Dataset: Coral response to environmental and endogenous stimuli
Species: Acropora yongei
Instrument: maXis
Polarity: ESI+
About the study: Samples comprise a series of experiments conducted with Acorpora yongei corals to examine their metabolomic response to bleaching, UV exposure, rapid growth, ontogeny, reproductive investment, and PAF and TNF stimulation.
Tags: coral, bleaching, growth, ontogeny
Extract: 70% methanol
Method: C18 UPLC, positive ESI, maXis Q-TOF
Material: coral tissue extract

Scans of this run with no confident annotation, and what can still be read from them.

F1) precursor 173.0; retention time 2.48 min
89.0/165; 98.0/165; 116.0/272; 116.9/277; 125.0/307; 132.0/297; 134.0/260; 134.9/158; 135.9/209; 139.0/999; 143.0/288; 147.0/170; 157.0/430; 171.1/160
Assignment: Likely inorganic or metal-containing ion. This scan alone may not settle the call. Estimated probability 0.78.

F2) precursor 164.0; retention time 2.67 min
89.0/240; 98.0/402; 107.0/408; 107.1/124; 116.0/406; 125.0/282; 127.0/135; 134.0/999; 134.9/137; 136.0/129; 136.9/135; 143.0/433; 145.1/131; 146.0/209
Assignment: Likely inorganic or metal-containing ion. This scan alone may not settle the call. Estimated probability 0.78.

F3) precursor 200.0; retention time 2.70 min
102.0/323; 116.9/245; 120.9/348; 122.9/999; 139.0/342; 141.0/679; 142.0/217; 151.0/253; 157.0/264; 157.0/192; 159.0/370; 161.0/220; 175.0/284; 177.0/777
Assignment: Likely inorganic or metal-containing ion. This scan alone may not settle the call. Estimated probability 0.77.

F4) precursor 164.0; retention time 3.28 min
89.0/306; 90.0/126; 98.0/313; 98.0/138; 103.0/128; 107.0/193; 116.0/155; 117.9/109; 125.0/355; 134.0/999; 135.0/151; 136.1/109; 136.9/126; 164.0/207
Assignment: Likely inorganic or metal-containing ion. This scan alone may not settle the call. Estimated probability 0.69.

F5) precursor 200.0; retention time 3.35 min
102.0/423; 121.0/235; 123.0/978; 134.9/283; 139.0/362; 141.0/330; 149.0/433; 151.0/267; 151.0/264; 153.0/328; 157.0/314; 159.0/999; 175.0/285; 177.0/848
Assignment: Likely inorganic or metal-containing ion. This scan alone may not settle the call. Estimated probability 0.78.

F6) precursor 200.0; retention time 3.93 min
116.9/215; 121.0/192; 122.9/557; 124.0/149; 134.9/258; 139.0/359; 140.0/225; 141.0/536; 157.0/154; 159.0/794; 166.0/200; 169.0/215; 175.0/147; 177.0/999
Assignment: Likely inorganic or metal-containing ion. This scan alone may not settle the call. Estimated probability 0.76.

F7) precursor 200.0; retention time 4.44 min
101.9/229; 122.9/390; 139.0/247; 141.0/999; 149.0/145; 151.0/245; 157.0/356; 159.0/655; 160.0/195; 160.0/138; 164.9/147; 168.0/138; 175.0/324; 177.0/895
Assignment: Likely inorganic or metal-containing ion. This scan alone may not settle the call. Estimated probability 0.78.

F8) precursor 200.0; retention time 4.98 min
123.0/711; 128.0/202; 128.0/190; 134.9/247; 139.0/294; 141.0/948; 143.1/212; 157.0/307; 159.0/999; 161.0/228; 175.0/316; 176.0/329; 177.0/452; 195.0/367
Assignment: Likely inorganic or metal-containing ion. This scan alone may not settle the call. Estimated probability 0.78.

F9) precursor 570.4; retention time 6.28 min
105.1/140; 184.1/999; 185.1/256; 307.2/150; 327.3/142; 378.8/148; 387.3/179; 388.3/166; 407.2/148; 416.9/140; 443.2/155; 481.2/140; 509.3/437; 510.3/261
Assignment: Ion formula C30H53NO7P+; adduct and structure open. This scan alone may not settle the call.

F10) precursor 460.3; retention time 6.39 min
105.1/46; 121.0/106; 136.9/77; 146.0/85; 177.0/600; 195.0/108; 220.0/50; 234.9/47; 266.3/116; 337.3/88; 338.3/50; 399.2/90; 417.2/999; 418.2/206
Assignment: A weak lead: LPE O-16:1, C21H44NO6P, [M+Na]+. Estimated probability 0.60.

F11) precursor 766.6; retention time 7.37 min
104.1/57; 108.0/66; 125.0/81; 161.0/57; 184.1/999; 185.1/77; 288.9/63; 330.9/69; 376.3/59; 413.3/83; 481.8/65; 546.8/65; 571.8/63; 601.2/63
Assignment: Tentative composition C44H81NO7P+. This scan alone may not settle the call. Estimated probability 0.71.

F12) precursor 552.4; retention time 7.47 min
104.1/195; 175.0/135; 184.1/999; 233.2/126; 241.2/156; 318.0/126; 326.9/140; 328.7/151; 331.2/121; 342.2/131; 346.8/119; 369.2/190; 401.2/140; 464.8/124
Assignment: Tentative composition C28H59NO7P+. This scan alone may not settle the call.

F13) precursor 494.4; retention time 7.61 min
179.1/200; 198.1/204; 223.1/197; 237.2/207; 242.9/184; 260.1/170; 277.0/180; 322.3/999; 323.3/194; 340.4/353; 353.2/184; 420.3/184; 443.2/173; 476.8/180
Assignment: Tentative composition C25H53NO6P+. This scan alone may not settle the call.

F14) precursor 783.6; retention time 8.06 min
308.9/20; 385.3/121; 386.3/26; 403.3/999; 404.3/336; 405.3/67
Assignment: Tentative composition C46H80NaO8+. Estimated probability 0.68.

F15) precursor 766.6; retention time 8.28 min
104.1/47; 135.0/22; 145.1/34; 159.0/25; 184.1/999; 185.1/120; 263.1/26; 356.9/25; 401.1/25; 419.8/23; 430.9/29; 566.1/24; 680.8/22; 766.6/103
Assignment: Tentative composition C44H81NO7P+. This scan alone may not settle the call. Estimated probability 0.86.

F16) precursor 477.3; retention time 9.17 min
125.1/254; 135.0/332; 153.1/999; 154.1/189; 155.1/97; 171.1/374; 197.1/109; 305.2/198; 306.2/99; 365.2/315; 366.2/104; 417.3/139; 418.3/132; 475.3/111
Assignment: Tentative composition C26H46NaO6+. Estimated probability 0.66.

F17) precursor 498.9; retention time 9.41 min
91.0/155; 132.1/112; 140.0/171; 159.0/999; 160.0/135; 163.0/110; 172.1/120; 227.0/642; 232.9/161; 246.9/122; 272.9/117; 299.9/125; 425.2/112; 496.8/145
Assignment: Likely inorganic or metal-containing ion. This scan alone may not settle the call. Estimated probability 0.77.

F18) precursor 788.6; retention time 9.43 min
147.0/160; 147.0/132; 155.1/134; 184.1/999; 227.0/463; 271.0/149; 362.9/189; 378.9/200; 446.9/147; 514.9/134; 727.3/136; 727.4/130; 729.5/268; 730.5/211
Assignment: Tentative composition C44H80NNaO7P+. Another ion of the same compound would help confirm this.

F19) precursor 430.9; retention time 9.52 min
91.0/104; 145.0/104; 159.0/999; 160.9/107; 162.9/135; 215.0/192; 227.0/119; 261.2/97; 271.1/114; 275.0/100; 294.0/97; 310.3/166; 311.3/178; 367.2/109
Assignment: Likely inorganic or metal-containing ion. This scan alone may not settle the call. Estimated probability 0.69.

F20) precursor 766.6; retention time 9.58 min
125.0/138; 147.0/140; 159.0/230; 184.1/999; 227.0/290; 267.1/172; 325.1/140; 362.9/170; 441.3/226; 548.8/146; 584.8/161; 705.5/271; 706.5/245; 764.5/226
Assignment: Tentative composition C44H81NO7P+. This scan alone may not settle the call.

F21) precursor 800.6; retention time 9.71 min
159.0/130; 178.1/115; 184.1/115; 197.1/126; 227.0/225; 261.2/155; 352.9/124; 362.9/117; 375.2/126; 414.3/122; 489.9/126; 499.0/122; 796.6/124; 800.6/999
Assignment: Tentative composition C45H87NO8P+. This scan alone may not settle the call.

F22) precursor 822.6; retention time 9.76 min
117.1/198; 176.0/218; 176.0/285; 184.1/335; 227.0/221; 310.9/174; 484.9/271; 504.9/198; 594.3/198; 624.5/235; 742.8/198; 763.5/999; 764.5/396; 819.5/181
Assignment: Tentative composition C45H86NNaO8P+. Another ion of the same compound would help confirm this.

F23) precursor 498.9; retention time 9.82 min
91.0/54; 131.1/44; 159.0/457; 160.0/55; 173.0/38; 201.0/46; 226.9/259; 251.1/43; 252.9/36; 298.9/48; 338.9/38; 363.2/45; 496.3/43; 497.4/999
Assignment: Likely inorganic or metal-containing ion. This scan alone may not settle the call. Estimated probability 0.67.

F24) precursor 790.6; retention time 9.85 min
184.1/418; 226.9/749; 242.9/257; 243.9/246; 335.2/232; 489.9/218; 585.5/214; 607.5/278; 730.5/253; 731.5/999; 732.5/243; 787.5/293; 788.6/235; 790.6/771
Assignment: Tentative composition C44H82NNaO7P+. Another ion of the same compound would help confirm this.

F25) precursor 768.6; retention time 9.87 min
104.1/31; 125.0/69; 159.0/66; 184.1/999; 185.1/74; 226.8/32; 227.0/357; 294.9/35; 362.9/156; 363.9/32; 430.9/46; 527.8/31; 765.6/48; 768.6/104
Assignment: A weak lead: PC O-36:4, C44H82NO7P, [M+H]+. This scan alone may not settle the call. Estimated probability 0.63.

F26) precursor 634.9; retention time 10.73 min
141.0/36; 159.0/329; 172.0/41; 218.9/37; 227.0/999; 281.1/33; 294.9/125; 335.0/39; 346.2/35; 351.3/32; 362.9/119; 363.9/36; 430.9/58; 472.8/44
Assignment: Likely inorganic or metal-containing ion. Estimated probability 0.80.

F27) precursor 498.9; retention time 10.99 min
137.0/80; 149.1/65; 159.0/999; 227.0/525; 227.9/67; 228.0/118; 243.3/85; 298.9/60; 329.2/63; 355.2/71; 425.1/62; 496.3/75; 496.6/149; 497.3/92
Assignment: Likely inorganic or metal-containing ion. Estimated probability 0.80.

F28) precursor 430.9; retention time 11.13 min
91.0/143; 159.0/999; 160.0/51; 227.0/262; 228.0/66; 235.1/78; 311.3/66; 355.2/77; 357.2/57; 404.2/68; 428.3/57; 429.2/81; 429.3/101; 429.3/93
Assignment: Likely inorganic or metal-containing ion. Estimated probability 0.80.

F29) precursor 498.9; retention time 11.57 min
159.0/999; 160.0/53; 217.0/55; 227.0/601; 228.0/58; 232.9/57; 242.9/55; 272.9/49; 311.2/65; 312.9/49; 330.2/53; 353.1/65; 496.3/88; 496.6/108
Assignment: Likely inorganic or metal-containing ion. This scan alone may not settle the call. Estimated probability 0.52.
